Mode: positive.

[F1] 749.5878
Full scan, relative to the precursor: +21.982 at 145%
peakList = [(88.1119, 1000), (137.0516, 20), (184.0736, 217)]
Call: A weak lead: PC 33:0, C41H82NO8P, [M+H]+. What was isolated is the M+1 isotope of that ion. RT 14.4 min. CE 30.

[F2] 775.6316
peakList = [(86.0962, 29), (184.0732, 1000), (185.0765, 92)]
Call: Likely the lipid SM 38:1;O3 (C43H88N2O7P, [M]+). The spectrum may be mixed. RT 14.4 min. CE 30.
Peak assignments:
- 184.0732 = C5H15NO4P+

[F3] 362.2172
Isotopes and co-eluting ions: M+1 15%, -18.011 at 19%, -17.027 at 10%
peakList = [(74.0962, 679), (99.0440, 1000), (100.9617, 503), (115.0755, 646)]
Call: Ion formula probably C17H32NO7+. RT 14.4 min. CE 30.
Peak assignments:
- 115.0755 = C6H11O2+
- 99.0440 = C5H7O2+

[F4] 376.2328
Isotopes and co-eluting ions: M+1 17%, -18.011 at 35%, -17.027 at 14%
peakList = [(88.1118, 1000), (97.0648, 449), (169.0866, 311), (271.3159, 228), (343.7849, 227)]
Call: Ion formula probably C18H34NO7+. This scan alone may not settle the call. RT 14.4 min. CE 30.
Peak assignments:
- 169.0866 = C9H13O3+
- 97.0648 = C6H9O+
- 88.1118 = C5H14N+

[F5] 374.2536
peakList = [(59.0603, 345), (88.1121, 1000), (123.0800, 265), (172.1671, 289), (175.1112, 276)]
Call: Ion formula probably C19H36NO6+. This scan alone may not settle the call. The spectrum may be mixed. RT 14.4 min. CE 30.
Peak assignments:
- 175.1112 = C12H15O+ loss of C7H21NO5
- 123.0800 = C8H11O+
- 88.1121 = C5H14N+

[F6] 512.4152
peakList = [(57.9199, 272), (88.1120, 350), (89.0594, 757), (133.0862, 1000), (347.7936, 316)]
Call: Ion formula probably C26H58NO8+. Likely class: Organooxygen compounds. The spectrum may be mixed. RT 14.4 min. CE 30.
Peak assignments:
- 133.0862 = C6H13O3+
- 89.0594 = C4H9O2+

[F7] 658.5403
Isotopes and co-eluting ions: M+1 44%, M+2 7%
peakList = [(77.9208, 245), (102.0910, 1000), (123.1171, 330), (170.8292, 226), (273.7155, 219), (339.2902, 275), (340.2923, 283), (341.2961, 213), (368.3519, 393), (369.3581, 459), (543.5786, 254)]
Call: Composition C41H72NO5+; not identified further. This scan alone may not settle the call. RT 14.4 min. CE 30.

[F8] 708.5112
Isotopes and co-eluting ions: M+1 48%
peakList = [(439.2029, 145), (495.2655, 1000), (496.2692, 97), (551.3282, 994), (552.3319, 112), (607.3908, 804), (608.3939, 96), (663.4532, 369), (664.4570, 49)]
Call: Tentative formulas, best first: C44H71NO4P+ (72% of fragment height). Losses from the precursor: C2H7N to 663.4532. RT 14.5 min. CE 30.

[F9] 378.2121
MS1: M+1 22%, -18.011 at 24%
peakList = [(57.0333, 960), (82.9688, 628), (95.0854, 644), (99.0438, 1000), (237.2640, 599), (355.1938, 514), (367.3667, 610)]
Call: C17H32NO8+; most likely C17H28O8 as [M+NH4]+. No structure assigned. This scan alone may not settle the call. RT 14.5 min. CE 30.
Possible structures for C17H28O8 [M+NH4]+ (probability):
- C(OCC(COCC1CO1)(COCC1CO1)COCC1CO1)C1CO1 (0.34)
- CCC(=O)OCC(COC(=O)CC)(COC(=O)CC)COC(=O)CC (0.05)
- none of these (0.61)
Peak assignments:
- 99.0438 = C5H7O2+
- 95.0854 = C7H11+
- 57.0333 = C3H5O+

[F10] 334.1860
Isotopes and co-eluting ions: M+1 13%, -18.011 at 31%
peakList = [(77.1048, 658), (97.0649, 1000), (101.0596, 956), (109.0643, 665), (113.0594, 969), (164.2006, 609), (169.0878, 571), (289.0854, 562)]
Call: Composition C15H28NO7+; not identified further. This scan alone may not settle the call. RT 14.5 min. CE 30.
Peak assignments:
- 169.0878 = C12H11N+•
- 113.0594 = C6H9O2+
- 109.0643 = C7H9O+
- 101.0596 = C5H9O2+
- 97.0649 = C6H9O+

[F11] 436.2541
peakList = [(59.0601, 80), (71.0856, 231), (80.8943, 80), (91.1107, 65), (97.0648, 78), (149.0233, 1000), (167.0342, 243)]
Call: By mass alone: 97.0648 C6H9O+, 71.0856 C5H11+, 59.0601 C2H7N2+. The spectrum may be mixed. RT 14.5 min. CE 30.

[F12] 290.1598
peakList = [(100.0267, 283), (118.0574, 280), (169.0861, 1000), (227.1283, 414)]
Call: Ion formula probably C13H24NO6+. The spectrum may be mixed. RT 14.5 min. CE 30.
Possible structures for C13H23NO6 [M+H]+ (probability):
- diethyl 2-[(2S)-4-methyl-1-nitropentan-2-yl]propanedioate, CCOC(=O)C(C(=O)OCC)C(CC(C)C)C[N+](=O)[O-] (0.26)
- none of these (0.74)
Peak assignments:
- 227.1283 = C12H19O4+ loss of CH5NO2
- 169.0861 = C9H13O3+ loss of C4H11NO3

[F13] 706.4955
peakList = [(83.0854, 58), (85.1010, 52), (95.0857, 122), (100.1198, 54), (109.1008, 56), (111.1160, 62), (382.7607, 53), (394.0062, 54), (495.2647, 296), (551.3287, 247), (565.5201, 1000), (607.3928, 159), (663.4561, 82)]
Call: Tentative formulas, best first: C44H69NO4P+ (74% of fragment height). By mass alone: 109.1008 C8H13+, 95.0857 C7H11+, 85.1010 C6H13+, 83.0854 C6H11+. The spectrum may be mixed. RT 14.5 min. CE 30.

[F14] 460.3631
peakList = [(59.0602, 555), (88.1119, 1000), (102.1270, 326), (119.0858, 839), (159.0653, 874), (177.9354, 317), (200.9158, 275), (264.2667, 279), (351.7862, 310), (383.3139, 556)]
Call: Ion formula probably C25H50NO6+. The spectrum may be mixed. RT 14.5 min. CE 30.
Peak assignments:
- 383.3139 = C23H43O4+ loss of C2H7NO2
- 159.0653 = C7H11O4+
- 119.0858 = C9H11+

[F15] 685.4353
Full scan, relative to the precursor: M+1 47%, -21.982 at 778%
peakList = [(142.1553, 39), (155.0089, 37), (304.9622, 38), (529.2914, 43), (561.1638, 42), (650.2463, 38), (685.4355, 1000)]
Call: Composition C42H63NaO4P+; not identified further. Another ion of the same compound would help confirm this. RT 14.5 min. CE 30.

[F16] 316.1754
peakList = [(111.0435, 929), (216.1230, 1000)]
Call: Ion formula probably C15H26NO6+. This scan alone may not settle the call. The spectrum may be mixed. RT 14.5 min. CE 30.
Peak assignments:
- 216.1230 = C10H18NO4+ loss of C5H8O2
- 111.0435 = C6H7O2+

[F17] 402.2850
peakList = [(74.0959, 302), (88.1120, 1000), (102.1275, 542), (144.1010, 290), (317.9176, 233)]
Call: Ion formula probably C21H40NO6+. The spectrum may be mixed. RT 14.5 min. CE 30.
Peak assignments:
- 144.1010 = C7H14NO2+
- 102.1275 = C6H16N+
- 88.1120 = C5H14N+
- 74.0959 = C4H12N+

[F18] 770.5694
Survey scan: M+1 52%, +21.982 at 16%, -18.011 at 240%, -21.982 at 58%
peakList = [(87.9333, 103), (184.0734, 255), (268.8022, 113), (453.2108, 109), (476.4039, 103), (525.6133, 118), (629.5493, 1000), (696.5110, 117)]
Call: Ion formula probably C43H81NO8P+. Likely class: Glycerophospholipids. RT 14.5 min. CE 30.
Peak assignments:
- 629.5493 = C41H73O4+ loss of C2H8NO4P
- 184.0734 = C5H15NO4P+

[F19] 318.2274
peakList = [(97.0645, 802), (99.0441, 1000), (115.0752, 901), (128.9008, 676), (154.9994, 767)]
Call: Ion formula probably C16H32NO5+. This scan alone may not settle the call. The spectrum may be mixed. RT 14.5 min. CE 30.
Peak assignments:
- 115.0752 = C6H11O2+
- 99.0441 = C5H7O2+
- 97.0645 = C6H9O+

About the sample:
Source: Caenorhabditis elegans
Mass spectrometer: Thermo Orbitrap ID-X Tribrid
Genotype: osm-8(dr170) mutant
Method: positive mode lipidomics, C18
Medium: NGM plates with OP50, 51 mM NaCl
Material: whole worms (day 1 adults)
Time: day 1 adult
Sample: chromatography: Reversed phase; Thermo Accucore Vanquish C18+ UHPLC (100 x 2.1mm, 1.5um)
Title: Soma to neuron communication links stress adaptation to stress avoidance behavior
